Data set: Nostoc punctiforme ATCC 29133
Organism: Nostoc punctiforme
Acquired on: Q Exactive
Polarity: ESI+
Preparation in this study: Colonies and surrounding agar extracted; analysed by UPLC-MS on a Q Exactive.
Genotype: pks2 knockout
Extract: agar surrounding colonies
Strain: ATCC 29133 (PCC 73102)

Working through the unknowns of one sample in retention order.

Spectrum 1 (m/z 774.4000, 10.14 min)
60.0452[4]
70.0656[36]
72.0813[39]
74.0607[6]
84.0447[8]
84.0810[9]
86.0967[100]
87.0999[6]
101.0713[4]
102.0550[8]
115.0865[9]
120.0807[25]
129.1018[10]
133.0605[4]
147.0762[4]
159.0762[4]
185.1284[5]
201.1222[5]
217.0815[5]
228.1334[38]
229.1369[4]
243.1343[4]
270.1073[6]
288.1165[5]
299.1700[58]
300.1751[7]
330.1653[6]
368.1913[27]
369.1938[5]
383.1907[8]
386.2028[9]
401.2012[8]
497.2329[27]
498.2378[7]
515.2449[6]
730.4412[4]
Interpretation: Small ions: 120.0807 C8H10N+, 115.0865 C5H11N2O+, 102.0550 C4H8NO2+, 86.0967 C5H12N+, 84.0810 C5H10N+, 84.0447 C4H6NO+, 74.0607 C3H8NO+, 72.0813 C4H10N+, 70.0656 C4H8N+. No formula scored well. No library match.

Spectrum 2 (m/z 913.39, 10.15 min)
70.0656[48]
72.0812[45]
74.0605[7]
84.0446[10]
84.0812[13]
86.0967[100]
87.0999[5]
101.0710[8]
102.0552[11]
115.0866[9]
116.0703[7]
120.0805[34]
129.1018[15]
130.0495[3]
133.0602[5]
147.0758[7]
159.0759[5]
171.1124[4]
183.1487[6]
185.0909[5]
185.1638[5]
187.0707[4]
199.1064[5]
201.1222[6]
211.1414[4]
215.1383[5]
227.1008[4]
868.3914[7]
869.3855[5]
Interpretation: Small ions: 120.0805 C8H10N+, 116.0703 C5H10NO2+, 115.0866 C5H11N2O+, 102.0552 C4H8NO2+, 101.0710 C4H9N2O+, 86.0967 C5H12N+, 84.0812 C5H10N+, 84.0446 C4H6NO+, 74.0605 C3H8NO+, 72.0812 C4H10N+, 70.0656 C4H8N+. No formula scored well. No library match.

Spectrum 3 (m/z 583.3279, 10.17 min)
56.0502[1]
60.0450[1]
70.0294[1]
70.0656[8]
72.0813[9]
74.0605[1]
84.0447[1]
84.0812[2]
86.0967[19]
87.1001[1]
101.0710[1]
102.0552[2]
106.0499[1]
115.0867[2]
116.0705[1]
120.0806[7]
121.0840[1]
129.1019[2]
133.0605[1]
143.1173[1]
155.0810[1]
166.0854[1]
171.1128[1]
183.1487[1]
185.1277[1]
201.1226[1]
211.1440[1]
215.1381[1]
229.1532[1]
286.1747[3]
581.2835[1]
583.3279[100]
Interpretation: Small ions: 120.0806 C8H10N+, 116.0705 C5H10NO2+, 115.0867 C5H11N2O+, 102.0552 C4H8NO2+, 86.0967 C5H12N+, 84.0812 C5H10N+, 84.0447 C4H6NO+, 74.0605 C3H8NO+, 72.0813 C4H10N+, 70.0656 C4H8N+. No formula scored well. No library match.

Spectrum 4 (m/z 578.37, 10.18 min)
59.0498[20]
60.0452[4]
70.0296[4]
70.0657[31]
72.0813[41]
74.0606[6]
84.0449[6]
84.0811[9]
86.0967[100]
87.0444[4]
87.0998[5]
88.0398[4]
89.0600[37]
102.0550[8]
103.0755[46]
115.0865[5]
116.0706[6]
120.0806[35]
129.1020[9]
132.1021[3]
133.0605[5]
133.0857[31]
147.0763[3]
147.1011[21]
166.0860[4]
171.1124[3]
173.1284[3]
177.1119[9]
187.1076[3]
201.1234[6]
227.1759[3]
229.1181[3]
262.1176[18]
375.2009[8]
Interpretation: Small ions: 120.0806 C8H10N+, 116.0706 C5H10NO2+, 115.0865 C5H11N2O+, 103.0755 C5H11O2+, 102.0550 C4H8NO2+, 89.0600 C4H9O2+, 86.0967 C5H12N+, 84.0811 C5H10N+, 84.0449 C4H6NO+, 74.0606 C3H8NO+, 72.0813 C4H10N+, 70.0657 C4H8N+, 59.0498 C3H7O+. No formula scored well. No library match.

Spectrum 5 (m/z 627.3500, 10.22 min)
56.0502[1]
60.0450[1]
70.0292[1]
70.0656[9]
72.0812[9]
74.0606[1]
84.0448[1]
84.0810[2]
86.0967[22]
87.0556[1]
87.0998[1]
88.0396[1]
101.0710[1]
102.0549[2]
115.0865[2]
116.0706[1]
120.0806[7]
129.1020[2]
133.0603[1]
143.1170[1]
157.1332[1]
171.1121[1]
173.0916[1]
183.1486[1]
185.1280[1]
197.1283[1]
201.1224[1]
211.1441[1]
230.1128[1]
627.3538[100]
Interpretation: Small ions: 120.0806 C8H10N+, 116.0706 C5H10NO2+, 115.0865 C5H11N2O+, 102.0549 C4H8NO2+, 86.0967 C5H12N+, 84.0810 C5H10N+, 84.0448 C4H6NO+, 74.0606 C3H8NO+, 72.0812 C4H10N+, 70.0656 C4H8N+, 60.0450 C2H6NO+. No formula scored well. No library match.

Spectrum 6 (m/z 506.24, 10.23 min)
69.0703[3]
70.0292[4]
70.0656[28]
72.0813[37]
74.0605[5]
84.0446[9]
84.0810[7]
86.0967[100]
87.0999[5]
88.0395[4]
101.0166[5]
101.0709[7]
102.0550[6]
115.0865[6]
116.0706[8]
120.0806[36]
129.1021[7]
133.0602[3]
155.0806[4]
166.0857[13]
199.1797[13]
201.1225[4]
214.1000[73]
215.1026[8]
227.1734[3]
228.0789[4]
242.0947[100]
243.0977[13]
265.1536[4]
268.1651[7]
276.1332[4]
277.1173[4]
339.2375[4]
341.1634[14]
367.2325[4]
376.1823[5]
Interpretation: Small ions: 120.0806 C8H10N+, 116.0706 C5H10NO2+, 115.0865 C5H11N2O+, 102.0550 C4H8NO2+, 101.0709 C4H9N2O+, 86.0967 C5H12N+, 84.0810 C5H10N+, 84.0446 C4H6NO+, 74.0605 C3H8NO+, 72.0813 C4H10N+, 70.0656 C4H8N+. No formula scored well. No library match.

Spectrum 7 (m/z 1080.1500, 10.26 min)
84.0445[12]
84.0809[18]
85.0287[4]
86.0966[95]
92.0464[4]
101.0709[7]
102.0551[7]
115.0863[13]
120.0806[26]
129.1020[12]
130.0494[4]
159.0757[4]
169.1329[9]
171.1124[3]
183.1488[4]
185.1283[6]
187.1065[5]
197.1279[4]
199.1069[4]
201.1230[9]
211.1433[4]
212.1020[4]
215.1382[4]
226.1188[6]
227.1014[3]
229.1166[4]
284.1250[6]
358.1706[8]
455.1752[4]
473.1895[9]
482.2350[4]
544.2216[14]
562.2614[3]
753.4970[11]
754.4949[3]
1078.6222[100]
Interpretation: Small ions: 120.0806 C8H10N+, 115.0863 C5H11N2O+, 102.0551 C4H8NO2+, 101.0709 C4H9N2O+, 86.0966 C5H12N+, 84.0809 C5H10N+, 84.0445 C4H6NO+. No formula scored well. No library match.

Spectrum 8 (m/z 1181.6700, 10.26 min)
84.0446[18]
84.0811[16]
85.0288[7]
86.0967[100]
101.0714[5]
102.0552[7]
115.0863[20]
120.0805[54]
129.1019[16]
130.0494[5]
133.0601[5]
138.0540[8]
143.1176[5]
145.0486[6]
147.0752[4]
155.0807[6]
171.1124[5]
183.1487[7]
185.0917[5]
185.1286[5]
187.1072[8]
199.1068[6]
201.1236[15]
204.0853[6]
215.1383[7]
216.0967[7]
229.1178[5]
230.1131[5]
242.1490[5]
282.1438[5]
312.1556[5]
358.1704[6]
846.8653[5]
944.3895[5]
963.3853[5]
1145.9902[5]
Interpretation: Small ions: 120.0805 C8H10N+, 115.0863 C5H11N2O+, 102.0552 C4H8NO2+, 86.0967 C5H12N+, 85.0288 C4H5O2+, 84.0811 C5H10N+, 84.0446 C4H6NO+. No formula scored well. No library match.

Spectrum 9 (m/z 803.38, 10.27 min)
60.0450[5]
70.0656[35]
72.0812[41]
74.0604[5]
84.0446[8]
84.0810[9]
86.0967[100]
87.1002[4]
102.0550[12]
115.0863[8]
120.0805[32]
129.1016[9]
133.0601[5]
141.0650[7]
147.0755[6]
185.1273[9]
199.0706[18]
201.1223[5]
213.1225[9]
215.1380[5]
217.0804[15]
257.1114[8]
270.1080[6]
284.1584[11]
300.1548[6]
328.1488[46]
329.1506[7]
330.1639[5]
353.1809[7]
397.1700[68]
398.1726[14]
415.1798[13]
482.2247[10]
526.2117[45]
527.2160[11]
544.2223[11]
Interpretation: Small ions: 120.0805 C8H10N+, 115.0863 C5H11N2O+, 102.0550 C4H8NO2+, 86.0967 C5H12N+, 84.0810 C5H10N+, 84.0446 C4H6NO+, 72.0812 C4H10N+, 70.0656 C4H8N+. No formula scored well. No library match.

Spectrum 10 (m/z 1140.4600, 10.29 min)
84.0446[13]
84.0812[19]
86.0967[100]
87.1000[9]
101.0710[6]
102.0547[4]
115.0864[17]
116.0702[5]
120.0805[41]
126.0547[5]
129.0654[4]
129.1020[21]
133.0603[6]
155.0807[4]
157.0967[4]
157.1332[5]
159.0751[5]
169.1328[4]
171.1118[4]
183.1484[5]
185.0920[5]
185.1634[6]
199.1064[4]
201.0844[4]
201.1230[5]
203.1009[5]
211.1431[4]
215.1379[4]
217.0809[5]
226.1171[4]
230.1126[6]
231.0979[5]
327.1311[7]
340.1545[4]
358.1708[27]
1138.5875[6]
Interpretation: Small ions: 120.0805 C8H10N+, 115.0864 C5H11N2O+, 101.0710 C4H9N2O+, 86.0967 C5H12N+, 84.0812 C5H10N+, 84.0446 C4H6NO+. No formula scored well. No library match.

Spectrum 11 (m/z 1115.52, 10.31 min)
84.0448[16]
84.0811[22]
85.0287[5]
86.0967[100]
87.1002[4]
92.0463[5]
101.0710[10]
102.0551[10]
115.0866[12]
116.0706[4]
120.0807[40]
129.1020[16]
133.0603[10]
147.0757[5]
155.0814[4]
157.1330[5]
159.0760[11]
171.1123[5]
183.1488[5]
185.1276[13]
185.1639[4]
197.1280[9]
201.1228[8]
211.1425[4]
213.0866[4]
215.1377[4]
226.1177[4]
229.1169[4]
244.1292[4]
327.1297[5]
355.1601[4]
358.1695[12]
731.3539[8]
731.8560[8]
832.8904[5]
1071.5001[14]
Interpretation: Small ions: 120.0807 C8H10N+, 115.0866 C5H11N2O+, 102.0551 C4H8NO2+, 101.0710 C4H9N2O+, 86.0967 C5H12N+, 84.0811 C5H10N+, 84.0448 C4H6NO+. No formula scored well. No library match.

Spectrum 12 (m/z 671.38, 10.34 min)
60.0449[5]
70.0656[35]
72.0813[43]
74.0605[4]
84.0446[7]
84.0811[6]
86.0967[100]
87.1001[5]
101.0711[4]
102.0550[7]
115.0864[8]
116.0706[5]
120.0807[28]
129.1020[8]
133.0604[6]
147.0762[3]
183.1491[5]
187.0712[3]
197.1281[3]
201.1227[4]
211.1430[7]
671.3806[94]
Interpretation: Small ions: 120.0807 C8H10N+, 115.0864 C5H11N2O+, 102.0550 C4H8NO2+, 86.0967 C5H12N+, 84.0811 C5H10N+, 84.0446 C4H6NO+, 72.0813 C4H10N+, 70.0656 C4H8N+, 60.0449 C2H6NO+. No formula scored well. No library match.

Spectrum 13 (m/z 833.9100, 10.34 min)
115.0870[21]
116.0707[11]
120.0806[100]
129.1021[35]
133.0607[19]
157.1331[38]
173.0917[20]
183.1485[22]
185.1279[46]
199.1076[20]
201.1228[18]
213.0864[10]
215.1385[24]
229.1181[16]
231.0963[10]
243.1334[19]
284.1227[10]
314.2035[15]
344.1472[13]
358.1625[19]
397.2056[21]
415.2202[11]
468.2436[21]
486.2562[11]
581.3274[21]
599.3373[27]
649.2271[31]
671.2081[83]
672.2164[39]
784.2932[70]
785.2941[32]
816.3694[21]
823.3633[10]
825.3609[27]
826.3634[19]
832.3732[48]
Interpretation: Small ions: 120.0806 C8H10N+, 116.0707 C5H10NO2+, 115.0870 C5H11N2O+. No formula scored well. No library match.

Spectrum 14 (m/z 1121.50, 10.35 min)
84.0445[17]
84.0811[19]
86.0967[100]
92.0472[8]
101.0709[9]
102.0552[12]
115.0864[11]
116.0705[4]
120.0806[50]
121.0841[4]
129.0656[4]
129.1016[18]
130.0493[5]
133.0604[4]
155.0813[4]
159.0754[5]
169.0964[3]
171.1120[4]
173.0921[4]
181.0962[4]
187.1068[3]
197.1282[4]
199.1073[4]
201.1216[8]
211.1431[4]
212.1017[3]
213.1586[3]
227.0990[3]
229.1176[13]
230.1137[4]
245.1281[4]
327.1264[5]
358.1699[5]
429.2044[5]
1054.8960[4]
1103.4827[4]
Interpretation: Small ions: 120.0806 C8H10N+, 115.0864 C5H11N2O+, 102.0552 C4H8NO2+, 101.0709 C4H9N2O+, 86.0967 C5H12N+, 84.0811 C5H10N+, 84.0445 C4H6NO+. No formula scored well. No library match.

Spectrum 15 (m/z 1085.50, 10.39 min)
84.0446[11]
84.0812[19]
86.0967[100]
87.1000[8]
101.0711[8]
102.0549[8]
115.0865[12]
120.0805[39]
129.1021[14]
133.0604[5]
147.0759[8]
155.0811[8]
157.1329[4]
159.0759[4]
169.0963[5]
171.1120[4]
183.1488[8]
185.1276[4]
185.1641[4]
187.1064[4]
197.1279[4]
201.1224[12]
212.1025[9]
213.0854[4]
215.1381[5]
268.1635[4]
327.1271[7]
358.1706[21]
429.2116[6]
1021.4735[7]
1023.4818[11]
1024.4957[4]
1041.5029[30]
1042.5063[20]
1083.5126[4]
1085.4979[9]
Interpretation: Small ions: 120.0805 C8H10N+, 115.0865 C5H11N2O+, 102.0549 C4H8NO2+, 101.0711 C4H9N2O+, 86.0967 C5H12N+, 84.0812 C5H10N+, 84.0446 C4H6NO+. No formula scored well. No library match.
